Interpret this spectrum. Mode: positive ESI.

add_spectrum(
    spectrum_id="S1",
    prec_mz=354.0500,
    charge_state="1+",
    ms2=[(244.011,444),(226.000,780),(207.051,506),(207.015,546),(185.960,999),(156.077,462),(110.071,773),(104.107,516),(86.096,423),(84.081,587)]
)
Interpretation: Low-mass fragments fit 156.077 C6H10N3O2+, 110.071 C5H8N3+, 104.107 C5H14NO+, 86.096 C5H12N+, 84.081 C5H10N+. Possible markers: 110.071 (histidine immonium), 104.107 (choline), 86.096 (leucine or isoleucine immonium). Candidate ion formulas, none certain: C12H12N5O6S+ (score 0.25, explains 86%). tR 0.3 min.

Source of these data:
Species: Mus musculus
Instrument: Q Exactive
Study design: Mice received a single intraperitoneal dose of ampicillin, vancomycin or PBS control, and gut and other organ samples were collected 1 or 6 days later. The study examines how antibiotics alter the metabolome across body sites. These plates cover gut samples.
Material: caecum
Method: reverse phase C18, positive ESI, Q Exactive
Extract: methanol-water (1:1)
Data set: ABX 3D Mouse Plates 1-16
Repository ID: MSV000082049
